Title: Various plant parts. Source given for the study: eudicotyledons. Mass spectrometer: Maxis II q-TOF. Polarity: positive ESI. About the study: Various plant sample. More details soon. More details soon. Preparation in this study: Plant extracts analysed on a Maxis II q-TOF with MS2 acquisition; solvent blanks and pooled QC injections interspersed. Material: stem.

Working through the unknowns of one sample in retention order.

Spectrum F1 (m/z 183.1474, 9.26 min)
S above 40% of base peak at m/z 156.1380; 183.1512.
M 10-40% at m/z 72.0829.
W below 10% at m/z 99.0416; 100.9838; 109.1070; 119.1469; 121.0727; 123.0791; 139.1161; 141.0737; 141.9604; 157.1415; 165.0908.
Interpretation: Likely formula C10H18N2O ([M+H]+, ion C10H19N2O+). This scan alone may not settle the call. (p = 0.82).
Peak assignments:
156.1380 C9H18NO+ (loss of HCN)
123.0791 C8H11O+ (loss of C2H8N2)

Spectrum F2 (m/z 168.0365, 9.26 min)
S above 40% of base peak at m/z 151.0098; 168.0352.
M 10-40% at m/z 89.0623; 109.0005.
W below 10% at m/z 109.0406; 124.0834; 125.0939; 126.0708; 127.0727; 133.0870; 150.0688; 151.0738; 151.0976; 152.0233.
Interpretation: Mass differences fit NH3 to 151.0098. Ranked ion formulas (unconfirmed): C4H7N3NaO3+ 0.10. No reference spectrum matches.

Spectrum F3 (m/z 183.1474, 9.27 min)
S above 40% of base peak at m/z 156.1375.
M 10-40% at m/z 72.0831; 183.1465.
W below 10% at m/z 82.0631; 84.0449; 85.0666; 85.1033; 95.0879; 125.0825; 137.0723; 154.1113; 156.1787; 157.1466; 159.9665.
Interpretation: Likely formula C10H18N2O ([M+H]+, ion C10H19N2O+). This scan alone may not settle the call. (p = 0.92).
Chance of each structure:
N-(1-cyano-2-methylpropyl)-3-methylbutanamide, CC(C)CC(=O)NC(C#N)C(C)C as [M+H]+ (0.07)
Valrocemide, CCCC(CCC)C(=O)NCC(N)=O as [M+H-H2O]+ (0.04)
N-(1-cyano-2-methylpropyl)-2,2-dimethylpropanamide, CC(C)C(C#N)NC(=O)C(C)(C)C as [M+H]+ (0.03)
not listed (0.86)
Peak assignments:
156.1375 C9H18NO+ (loss of HCN)
82.0631 C5H8N+

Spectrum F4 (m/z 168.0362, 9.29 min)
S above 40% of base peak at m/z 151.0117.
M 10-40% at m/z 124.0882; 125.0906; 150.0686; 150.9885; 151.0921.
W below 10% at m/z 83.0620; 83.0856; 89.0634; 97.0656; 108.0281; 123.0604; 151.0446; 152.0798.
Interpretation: No confident formula. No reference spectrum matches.

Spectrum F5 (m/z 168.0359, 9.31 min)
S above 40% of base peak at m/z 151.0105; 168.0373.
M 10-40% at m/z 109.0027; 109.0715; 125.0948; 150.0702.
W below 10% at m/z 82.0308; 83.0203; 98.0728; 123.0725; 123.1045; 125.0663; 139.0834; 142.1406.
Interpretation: Mass differences fit NH3 to 151.0105. No confident formula. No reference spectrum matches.

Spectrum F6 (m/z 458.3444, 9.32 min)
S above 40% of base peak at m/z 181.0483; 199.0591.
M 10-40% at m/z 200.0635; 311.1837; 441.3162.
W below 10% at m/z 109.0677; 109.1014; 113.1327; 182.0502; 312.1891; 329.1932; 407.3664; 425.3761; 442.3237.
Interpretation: Mass differences fit NH3 to 441.3162. Small ions: 113.1327 C8H17+. No confident formula. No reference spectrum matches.

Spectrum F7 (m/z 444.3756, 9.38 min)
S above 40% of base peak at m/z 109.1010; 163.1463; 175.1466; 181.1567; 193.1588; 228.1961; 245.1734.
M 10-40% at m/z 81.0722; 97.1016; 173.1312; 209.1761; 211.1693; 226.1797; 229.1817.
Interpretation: Small ions: 97.1016 C7H13+. No confident formula. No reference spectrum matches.

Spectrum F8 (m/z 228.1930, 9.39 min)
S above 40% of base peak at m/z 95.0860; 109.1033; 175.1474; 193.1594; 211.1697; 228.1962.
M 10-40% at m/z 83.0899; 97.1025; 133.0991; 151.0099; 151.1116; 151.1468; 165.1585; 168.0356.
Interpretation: Likely formula C13H22O2 ([M+NH4]+, ion C13H26NO2+). (p = 0.82).
Peak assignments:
228.1962 precursor
211.1697 C13H23O2+ (loss of NH3)
193.1594 C13H21O+ (loss of H2O + NH3)
175.1474 C13H19+ (loss of 2 H2O + NH3)
151.1468 C11H19+ (loss of C2H7NO2)
151.1116 C10H15O+ (loss of C3H11NO)
133.0991 C10H13+ (loss of C3H13NO2)
97.1025 C7H13+
95.0860 C7H11+

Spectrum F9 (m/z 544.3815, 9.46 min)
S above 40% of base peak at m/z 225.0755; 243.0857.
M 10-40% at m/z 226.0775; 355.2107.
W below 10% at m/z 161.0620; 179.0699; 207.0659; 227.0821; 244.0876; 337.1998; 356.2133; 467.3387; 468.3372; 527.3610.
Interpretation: Likely formula C29H50O8 ([M+NH4]+, ion C29H54NO8+). Likely class: Carboxylic acids and derivatives. (p = 0.73).
Peak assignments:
467.3387 C27H47O6+ (loss of C2H7NO2)
355.2107 C19H31O6+
243.0857 C11H15O6+
225.0755 C11H13O5+
207.0659 C11H11O4+
179.0699 C10H11O3+

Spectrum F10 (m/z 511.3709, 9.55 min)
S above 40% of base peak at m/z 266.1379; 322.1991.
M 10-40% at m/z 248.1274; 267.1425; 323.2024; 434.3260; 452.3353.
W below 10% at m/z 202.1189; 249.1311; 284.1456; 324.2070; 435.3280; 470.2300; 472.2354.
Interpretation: Ion formula probably C28H51N2O6+. (p = 0.68).
Peak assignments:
452.3353 C26H46NO5+ (loss of C2H5NO)
434.3260 C26H44NO4+ (loss of C2H7NO2)
322.1991 C18H28NO4+
266.1379 C14H20NO4+
248.1274 C14H18NO3+

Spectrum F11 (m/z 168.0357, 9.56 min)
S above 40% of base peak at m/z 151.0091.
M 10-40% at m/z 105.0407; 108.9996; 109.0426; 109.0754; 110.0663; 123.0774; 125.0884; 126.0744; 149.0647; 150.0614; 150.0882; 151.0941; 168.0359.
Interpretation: Mass differences fit NH3 to 151.0091. No confident formula. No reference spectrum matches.

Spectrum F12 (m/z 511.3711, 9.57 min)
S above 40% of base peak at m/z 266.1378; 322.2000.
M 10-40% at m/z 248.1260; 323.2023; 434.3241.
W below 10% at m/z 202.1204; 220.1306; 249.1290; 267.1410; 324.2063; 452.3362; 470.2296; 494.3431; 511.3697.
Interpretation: Ion formula probably C28H51N2O6+. (p = 0.68).
Peak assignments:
511.3697 precursor
452.3362 C26H46NO5+ (loss of C2H5NO)
434.3241 C26H44NO4+ (loss of C2H7NO2)
322.2000 C18H28NO4+
266.1378 C14H20NO4+
248.1260 C14H18NO3+
202.1204 C13H16NO+

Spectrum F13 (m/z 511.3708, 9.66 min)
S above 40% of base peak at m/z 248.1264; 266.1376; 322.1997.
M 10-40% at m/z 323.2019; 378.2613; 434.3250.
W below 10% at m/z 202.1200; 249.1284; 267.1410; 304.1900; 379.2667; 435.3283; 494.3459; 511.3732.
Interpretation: Ion formula probably C28H51N2O6+. (p = 0.68).
Peak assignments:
511.3732 precursor
494.3459 C28H48NO6+ (loss of NH3)
434.3250 C26H44NO4+ (loss of C2H7NO2)
378.2613 C22H36NO4+
322.1997 C18H28NO4+
266.1376 C14H20NO4+
248.1264 C14H18NO3+

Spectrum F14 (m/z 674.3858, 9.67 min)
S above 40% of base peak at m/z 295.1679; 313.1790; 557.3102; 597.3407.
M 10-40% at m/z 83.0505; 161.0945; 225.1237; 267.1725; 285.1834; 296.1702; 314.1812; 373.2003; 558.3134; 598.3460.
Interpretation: Ranked ion formulas (unconfirmed): C30H61NO13P+ 0.11. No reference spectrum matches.

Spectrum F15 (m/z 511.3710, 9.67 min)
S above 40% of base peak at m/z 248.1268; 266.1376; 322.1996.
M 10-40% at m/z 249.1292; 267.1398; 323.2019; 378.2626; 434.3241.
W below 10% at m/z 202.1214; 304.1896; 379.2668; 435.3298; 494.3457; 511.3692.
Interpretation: Ion formula probably C28H51N2O6+. (p = 0.68).
Peak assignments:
511.3692 precursor
494.3457 C28H48NO6+ (loss of NH3)
434.3241 C26H44NO4+ (loss of C2H7NO2)
378.2626 C22H36NO4+
322.1996 C18H28NO4+
266.1376 C14H20NO4+
248.1268 C14H18NO3+
202.1214 C13H16NO+

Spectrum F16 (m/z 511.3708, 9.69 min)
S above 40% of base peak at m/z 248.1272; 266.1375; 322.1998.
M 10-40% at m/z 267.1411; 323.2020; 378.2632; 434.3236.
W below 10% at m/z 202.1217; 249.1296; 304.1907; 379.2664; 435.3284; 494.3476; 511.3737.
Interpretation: Ion formula probably C28H51N2O6+. (p = 0.68).
Peak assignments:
511.3737 precursor
494.3476 C28H48NO6+ (loss of NH3)
434.3236 C26H44NO4+ (loss of C2H7NO2)
378.2632 C22H36NO4+
322.1998 C18H28NO4+
266.1375 C14H20NO4+
248.1272 C14H18NO3+
202.1217 C13H16NO+

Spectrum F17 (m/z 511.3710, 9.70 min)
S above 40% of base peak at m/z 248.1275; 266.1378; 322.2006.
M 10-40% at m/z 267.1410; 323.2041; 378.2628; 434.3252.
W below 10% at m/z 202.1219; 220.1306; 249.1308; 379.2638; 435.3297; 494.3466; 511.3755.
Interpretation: Ion formula probably C28H51N2O6+. (p = 0.68).
Peak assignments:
511.3755 precursor
494.3466 C28H48NO6+ (loss of NH3)
434.3252 C26H44NO4+ (loss of C2H7NO2)
378.2628 C22H36NO4+
322.2006 C18H28NO4+
266.1378 C14H20NO4+
248.1275 C14H18NO3+
202.1219 C13H16NO+

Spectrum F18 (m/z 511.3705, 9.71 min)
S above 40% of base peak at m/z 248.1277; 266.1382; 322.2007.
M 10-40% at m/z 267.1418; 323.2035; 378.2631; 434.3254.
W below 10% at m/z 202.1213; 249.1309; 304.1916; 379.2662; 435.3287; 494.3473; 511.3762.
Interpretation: Ion formula probably C28H51N2O6+. (p = 0.68).
Peak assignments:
511.3762 precursor
494.3473 C28H48NO6+ (loss of NH3)
434.3254 C26H44NO4+ (loss of C2H7NO2)
378.2631 C22H36NO4+
322.2007 C18H28NO4+
266.1382 C14H20NO4+
248.1277 C14H18NO3+
202.1213 C13H16NO+

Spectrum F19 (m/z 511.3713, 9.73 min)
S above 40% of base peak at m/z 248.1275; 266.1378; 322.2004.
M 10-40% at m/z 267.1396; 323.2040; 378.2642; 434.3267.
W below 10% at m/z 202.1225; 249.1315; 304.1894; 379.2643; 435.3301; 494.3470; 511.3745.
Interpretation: Ion formula probably C28H51N2O6+. (p = 0.68).
Peak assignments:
511.3745 precursor
494.3470 C28H48NO6+ (loss of NH3)
434.3267 C26H44NO4+ (loss of C2H7NO2)
379.2643 C26H35O2+
378.2642 C22H36NO4+
322.2004 C18H28NO4+
266.1378 C14H20NO4+
248.1275 C14H18NO3+
202.1225 C13H16NO+

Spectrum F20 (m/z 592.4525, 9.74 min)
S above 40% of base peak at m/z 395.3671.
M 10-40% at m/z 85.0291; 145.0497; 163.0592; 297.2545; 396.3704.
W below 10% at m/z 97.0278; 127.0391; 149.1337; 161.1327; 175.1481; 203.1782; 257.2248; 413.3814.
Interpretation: [M+NH4]+ of C35H58O6; probably Stigmasterol glucoside, CCC(C=CC(C)C1CCC2C3CC=C4CC(OC5OC(CO)C(O)C(O)C5O)CCC4(C)C3CCC12C)C(C)C or a near isomer. (p = 0.81).
Chance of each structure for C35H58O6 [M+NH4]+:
Stigmasterol glucoside, CCC(C=CC(C)C1CCC2C3CC=C4CC(OC5OC(CO)C(O)C(O)C5O)CCC4(C)C3CCC12C)C(C)C (0.38)
not listed (0.62)
Peak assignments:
413.3814 C29H49O+
395.3671 C29H47+
297.2545 C22H33+
257.2248 C19H29+
203.1782 C15H23+
175.1481 C13H19+
163.0592 C6H11O5+
161.1327 C12H17+
149.1337 C11H17+
145.0497 C6H9O4+
127.0391 C6H7O3+
97.0278 C5H5O2+
85.0291 C4H5O2+

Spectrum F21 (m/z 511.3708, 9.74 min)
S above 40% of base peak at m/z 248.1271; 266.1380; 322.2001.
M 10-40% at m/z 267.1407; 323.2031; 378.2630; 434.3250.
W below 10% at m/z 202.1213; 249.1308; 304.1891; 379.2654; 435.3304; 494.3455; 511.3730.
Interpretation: Ion formula probably C28H51N2O6+. (p = 0.68).
Peak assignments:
511.3730 precursor
494.3455 C28H48NO6+ (loss of NH3)
434.3250 C26H44NO4+ (loss of C2H7NO2)
378.2630 C22H36NO4+
322.2001 C18H28NO4+
266.1380 C14H20NO4+
248.1271 C14H18NO3+
202.1213 C13H16NO+

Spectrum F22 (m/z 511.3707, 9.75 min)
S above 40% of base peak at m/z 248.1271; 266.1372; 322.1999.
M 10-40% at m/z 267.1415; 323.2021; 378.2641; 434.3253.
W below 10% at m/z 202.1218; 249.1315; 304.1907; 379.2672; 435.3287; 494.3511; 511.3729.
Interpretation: Ion formula probably C28H51N2O6+. (p = 0.68).
Peak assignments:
511.3729 precursor
494.3511 C28H48NO6+ (loss of NH3)
434.3253 C26H44NO4+ (loss of C2H7NO2)
378.2641 C22H36NO4+
322.1999 C18H28NO4+
266.1372 C14H20NO4+
248.1271 C14H18NO3+
202.1218 C13H16NO+

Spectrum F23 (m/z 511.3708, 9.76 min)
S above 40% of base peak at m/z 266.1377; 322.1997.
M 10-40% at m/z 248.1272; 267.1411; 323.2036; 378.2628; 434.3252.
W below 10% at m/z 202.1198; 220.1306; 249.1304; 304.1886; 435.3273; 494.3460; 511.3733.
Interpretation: Ion formula probably C28H51N2O6+. (p = 0.68).
Peak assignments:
511.3733 precursor
494.3460 C28H48NO6+ (loss of NH3)
434.3252 C26H44NO4+ (loss of C2H7NO2)
378.2628 C22H36NO4+
322.1997 C18H28NO4+
266.1377 C14H20NO4+
248.1272 C14H18NO3+

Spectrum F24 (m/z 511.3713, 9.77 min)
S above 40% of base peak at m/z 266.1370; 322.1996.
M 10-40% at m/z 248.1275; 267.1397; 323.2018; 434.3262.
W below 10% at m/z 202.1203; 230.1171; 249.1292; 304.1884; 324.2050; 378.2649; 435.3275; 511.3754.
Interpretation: Ion formula probably C28H51N2O6+. (p = 0.68).
Peak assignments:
511.3754 precursor
434.3262 C26H44NO4+ (loss of C2H7NO2)
378.2649 C22H36NO4+
322.1996 C18H28NO4+
266.1370 C14H20NO4+
248.1275 C14H18NO3+

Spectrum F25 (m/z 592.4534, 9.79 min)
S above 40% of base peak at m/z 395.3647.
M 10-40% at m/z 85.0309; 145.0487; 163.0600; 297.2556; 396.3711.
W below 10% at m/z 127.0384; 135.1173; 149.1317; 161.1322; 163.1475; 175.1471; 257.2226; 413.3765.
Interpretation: [M+NH4]+ of C35H58O6; probably Stigmasterol glucoside, CCC(C=CC(C)C1CCC2C3CC=C4CC(OC5OC(CO)C(O)C(O)C5O)CCC4(C)C3CCC12C)C(C)C or a near isomer. (p = 0.81).
Chance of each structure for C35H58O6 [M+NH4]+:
Stigmasterol glucoside, CCC(C=CC(C)C1CCC2C3CC=C4CC(OC5OC(CO)C(O)C(O)C5O)CCC4(C)C3CCC12C)C(C)C (0.38)
not listed (0.62)
Peak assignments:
413.3765 C29H49O+
395.3647 C29H47+
297.2556 C22H33+
175.1471 C13H19+
163.1475 C12H19+
163.0600 C6H11O5+
161.1322 C12H17+
149.1317 C11H17+
145.0487 C6H9O4+
135.1173 C10H15+
127.0384 C6H7O3+

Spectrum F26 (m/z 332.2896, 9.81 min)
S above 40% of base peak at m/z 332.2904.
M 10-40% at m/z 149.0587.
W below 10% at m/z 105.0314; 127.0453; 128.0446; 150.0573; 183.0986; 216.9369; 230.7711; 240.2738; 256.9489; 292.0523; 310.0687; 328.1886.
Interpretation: The ion is C20H39NNaO+. This ion alone may not settle the call.

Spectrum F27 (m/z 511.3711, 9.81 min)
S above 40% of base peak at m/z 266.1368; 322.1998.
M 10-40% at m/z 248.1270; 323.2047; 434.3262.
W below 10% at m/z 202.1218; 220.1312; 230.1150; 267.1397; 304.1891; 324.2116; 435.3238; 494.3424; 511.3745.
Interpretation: Ion formula probably C28H51N2O6+. (p = 0.68).
Peak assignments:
511.3745 precursor
434.3262 C26H44NO4+ (loss of C2H7NO2)
322.1998 C18H28NO4+
266.1368 C14H20NO4+
248.1270 C14H18NO3+
202.1218 C13H16NO+

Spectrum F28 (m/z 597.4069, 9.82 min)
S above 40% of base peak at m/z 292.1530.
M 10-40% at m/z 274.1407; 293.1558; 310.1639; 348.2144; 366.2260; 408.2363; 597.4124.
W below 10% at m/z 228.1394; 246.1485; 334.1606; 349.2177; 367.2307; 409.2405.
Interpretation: Ion formula probably C35H58NaO6+. This ion alone may not settle the call. Some main peaks are unassigned, so the spectrum may be mixed.

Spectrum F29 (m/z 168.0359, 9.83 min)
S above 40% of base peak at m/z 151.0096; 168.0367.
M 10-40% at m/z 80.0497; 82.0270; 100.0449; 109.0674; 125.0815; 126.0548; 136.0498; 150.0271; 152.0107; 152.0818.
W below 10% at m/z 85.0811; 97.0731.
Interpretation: Mass differences fit NH3 to 151.0096. Ranked ion formulas (unconfirmed): C4H7N3NaO3+ 0.09. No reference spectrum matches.
